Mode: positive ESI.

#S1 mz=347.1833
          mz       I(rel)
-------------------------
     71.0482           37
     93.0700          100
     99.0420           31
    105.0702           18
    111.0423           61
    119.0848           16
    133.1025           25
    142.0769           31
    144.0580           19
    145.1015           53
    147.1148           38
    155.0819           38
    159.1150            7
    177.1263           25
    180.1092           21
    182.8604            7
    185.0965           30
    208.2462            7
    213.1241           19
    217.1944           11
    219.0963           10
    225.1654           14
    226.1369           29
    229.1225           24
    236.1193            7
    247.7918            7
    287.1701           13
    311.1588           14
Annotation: C20H27O5+; most likely C20H26O5 as [M+H]+. No structure assigned. RT 6.2 min.
Peak assignments: m/z 71.0482 C4H7O+; m/z 93.0700 C7H9+; m/z 105.0702 C8H9+; m/z 119.0848 C9H11+; m/z 142.0769 C11H10+•; m/z 144.0580 C10H8O+•; m/z 145.1015 C11H13+; m/z 185.0965 C13H13O+; m/z 217.1944 C16H25+; m/z 229.1225 C15H17O2+
Structure candidates for C20H26O5 [M+H]+, most likely first: 0.08 CC1CC2OC(=O)C34OC3CCC(C1(C)CCC1=CCOC1=O)C24C; 0.03 CC1=CC(O)CC2C13CCC(C(=O)OC3)C2(C)CCC1=CCOC1=O; 0.89 not listed

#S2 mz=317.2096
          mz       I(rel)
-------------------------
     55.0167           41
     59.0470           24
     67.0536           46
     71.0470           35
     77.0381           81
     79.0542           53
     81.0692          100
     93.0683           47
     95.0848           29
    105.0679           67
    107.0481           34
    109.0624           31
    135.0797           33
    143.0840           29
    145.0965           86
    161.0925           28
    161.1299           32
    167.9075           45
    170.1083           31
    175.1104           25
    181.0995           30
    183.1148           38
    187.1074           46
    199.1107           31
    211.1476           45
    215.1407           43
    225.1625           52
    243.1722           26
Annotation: C20H29O3+; most likely C20H28O3 as [M+H]+. No structure assigned. Some main peaks are unassigned, so the spectrum may be mixed. RT 6.0 min.

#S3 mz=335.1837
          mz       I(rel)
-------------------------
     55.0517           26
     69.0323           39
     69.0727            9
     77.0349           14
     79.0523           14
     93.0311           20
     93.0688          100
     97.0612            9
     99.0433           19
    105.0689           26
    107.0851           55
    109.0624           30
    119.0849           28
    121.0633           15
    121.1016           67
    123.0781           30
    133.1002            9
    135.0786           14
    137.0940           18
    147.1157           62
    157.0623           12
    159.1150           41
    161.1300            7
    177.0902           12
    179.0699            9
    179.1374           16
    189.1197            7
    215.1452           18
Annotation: The ion is C19H27O5+. RT 6.0 min.

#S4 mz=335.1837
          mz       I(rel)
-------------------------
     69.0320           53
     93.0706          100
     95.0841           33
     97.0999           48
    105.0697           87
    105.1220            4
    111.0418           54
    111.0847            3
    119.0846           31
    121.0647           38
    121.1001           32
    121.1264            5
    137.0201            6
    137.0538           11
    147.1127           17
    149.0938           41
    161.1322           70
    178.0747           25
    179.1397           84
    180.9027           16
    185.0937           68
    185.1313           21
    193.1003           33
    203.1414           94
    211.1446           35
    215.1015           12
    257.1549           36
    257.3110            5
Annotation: C19H27O5+; most likely C19H26O5 as [M+H]+. No structure assigned. RT 6.1 min.

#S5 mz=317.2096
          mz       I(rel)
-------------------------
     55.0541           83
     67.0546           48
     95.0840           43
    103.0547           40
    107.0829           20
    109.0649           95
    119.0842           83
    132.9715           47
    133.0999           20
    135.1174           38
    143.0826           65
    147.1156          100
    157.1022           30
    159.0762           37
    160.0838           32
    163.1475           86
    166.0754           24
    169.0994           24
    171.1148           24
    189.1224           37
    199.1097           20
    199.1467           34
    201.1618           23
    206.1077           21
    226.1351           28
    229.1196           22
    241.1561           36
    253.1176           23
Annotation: C20H29O3+; most likely C20H28O3 as [M+H]+. No structure assigned. RT 6.1 min.

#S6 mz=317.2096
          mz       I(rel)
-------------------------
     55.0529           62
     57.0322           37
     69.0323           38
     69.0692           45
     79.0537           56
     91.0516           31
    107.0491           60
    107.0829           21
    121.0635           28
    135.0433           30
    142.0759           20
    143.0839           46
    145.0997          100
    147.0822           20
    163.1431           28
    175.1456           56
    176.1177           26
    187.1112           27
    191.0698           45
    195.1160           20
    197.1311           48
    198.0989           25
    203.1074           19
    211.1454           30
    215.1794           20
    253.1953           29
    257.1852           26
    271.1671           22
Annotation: C20H29O3+; most likely C20H28O3 as [M+H]+. No structure assigned. RT 6.0 min.

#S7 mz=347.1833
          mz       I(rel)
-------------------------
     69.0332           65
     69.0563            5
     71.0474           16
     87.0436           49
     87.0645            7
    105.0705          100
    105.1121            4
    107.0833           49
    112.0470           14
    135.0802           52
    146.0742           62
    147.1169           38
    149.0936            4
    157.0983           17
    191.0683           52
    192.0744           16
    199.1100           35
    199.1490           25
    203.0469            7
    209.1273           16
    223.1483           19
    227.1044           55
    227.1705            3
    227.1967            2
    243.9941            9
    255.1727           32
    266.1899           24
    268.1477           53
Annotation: The ion is C20H27O5+. RT 6.2 min.

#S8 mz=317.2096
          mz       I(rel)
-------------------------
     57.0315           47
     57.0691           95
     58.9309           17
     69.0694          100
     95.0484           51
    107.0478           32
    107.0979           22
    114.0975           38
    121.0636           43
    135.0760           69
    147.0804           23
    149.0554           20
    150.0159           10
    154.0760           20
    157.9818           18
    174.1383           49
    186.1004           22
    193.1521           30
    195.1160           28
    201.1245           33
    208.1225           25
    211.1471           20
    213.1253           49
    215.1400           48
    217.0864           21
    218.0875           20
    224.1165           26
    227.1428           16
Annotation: The ion is C20H29O3+. Some main peaks are unassigned, so the spectrum may be mixed. RT 6.1 min.

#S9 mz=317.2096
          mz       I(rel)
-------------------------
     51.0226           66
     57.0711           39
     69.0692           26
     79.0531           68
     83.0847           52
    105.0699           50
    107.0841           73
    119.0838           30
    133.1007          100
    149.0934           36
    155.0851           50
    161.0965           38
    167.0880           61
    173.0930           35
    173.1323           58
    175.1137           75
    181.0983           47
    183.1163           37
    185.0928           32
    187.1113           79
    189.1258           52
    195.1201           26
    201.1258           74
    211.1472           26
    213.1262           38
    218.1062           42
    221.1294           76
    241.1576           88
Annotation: C20H29O3+; most likely C20H28O3 as [M+H]+. No structure assigned. RT 6.1 min.

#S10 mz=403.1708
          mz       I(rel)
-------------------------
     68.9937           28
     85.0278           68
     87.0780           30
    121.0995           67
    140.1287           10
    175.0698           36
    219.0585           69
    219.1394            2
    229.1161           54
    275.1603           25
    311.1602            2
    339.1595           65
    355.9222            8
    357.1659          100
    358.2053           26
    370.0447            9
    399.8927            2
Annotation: Best ion formula, uncertain: C20H28NaO7+. RT 6.0 min.

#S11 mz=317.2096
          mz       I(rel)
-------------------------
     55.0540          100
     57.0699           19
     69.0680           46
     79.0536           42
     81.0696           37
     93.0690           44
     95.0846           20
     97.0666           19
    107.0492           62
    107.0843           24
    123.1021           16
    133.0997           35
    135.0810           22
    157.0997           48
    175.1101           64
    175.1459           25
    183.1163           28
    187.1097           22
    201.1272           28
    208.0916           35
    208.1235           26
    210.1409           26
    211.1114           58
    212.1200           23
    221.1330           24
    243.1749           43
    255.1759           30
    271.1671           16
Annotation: The ion is C20H29O3+. RT 6.0 min.

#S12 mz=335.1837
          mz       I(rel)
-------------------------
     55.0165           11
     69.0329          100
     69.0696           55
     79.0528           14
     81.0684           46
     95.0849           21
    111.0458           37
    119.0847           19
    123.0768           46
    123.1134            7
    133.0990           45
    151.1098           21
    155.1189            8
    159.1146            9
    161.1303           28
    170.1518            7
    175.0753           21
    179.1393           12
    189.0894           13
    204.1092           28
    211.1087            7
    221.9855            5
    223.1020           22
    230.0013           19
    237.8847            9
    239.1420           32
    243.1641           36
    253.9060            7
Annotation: C19H27O5+; most likely C19H26O5 as [M+H]+. No structure assigned. Some main peaks are unassigned, so the spectrum may be mixed. RT 6.2 min.

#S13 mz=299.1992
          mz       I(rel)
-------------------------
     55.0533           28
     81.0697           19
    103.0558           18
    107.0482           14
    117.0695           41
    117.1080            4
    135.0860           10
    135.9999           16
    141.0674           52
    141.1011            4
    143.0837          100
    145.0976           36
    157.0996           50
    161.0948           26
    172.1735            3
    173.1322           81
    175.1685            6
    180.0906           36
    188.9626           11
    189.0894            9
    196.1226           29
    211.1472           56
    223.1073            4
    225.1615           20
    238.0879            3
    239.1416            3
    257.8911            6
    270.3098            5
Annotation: Best ion formula, uncertain: C20H27O2+. Some main peaks are unassigned, so the spectrum may be mixed. RT 6.0 min.

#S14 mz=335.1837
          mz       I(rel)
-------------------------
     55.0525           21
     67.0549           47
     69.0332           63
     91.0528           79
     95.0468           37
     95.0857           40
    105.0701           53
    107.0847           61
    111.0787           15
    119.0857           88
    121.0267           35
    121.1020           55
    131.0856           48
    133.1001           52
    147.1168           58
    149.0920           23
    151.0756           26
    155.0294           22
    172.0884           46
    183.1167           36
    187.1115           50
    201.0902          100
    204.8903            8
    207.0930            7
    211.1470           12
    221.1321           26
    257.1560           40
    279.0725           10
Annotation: Best ion formula, uncertain: C19H27O5+. RT 6.0 min.
Peak assignments: m/z 67.0549 C5H7+; m/z 69.0332 C4H5O+; m/z 95.0857 C7H11+; m/z 105.0701 C8H9+; m/z 107.0847 C8H11+; m/z 119.0857 C9H11+; m/z 131.0856 C10H11+; m/z 147.1168 C11H15+; m/z 151.0756 C9H11O2+; m/z 172.0884 C12H12O+•; m/z 183.1167 C14H15+; m/z 187.1115 C13H15O+; m/z 201.0902 C13H13O2+; m/z 221.1321 C17H17+

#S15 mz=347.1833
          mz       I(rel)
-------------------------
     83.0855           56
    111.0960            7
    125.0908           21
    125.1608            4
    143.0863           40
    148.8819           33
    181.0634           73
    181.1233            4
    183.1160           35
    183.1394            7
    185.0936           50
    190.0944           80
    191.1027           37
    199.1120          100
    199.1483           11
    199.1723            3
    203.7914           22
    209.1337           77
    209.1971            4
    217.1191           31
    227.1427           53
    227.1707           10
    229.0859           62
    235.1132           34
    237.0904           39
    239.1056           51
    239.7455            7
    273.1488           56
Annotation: Best ion formula, uncertain: C20H27O5+. RT 6.2 min.

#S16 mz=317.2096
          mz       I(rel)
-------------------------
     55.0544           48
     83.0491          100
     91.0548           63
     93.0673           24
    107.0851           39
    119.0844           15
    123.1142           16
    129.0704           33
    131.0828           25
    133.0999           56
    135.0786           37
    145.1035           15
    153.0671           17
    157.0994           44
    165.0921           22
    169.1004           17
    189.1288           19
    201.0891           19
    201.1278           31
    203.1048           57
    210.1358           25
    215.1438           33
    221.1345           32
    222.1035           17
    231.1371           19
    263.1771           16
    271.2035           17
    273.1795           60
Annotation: The ion is C20H29O3+. RT 6.1 min.

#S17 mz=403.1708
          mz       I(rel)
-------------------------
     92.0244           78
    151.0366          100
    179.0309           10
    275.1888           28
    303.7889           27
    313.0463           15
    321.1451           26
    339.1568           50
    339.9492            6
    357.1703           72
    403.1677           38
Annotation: Best ion formula, uncertain: C20H28NaO7+. This scan alone may not settle the call. RT 6.0 min.

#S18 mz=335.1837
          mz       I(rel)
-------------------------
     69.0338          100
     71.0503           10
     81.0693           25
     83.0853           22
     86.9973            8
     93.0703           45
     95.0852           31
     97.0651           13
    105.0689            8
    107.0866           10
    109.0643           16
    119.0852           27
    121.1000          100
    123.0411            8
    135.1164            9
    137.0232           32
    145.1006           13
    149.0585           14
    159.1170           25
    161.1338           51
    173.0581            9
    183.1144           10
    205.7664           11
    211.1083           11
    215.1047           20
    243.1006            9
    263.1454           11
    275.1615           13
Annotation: The ion is C19H27O5+. RT 6.0 min.
Peak assignments: m/z 69.0338 C4H5O+; m/z 81.0693 C6H9+; m/z 83.0853 C6H11+; m/z 93.0703 C7H9+; m/z 95.0852 C7H11+; m/z 97.0651 C6H9O+; m/z 109.0643 C7H9O+; m/z 119.0852 C9H11+; m/z 135.1164 C10H15+; m/z 137.0232 C7H5O3+; m/z 145.1006 C11H13+; m/z 159.1170 C12H15+

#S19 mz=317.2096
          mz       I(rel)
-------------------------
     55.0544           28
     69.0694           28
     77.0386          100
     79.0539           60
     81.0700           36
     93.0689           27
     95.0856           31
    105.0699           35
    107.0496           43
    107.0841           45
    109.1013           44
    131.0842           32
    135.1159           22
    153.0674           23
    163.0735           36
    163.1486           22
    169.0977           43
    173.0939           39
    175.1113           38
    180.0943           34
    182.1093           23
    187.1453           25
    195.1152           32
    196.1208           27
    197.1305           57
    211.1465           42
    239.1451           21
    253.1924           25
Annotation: The ion is C20H29O3+. RT 6.0 min.

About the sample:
Organism: Sandwithia guyanensis
MS platform: 6520 Quadrupole Time-of-Flight LC/MS
Preparation in this study: Bark extract fractionated chromatographically; fractions analysed by LC-MS/MS in positive mode on an Agilent 6520 QTOF.
Run details: material: bark; fraction: F6
Dataset: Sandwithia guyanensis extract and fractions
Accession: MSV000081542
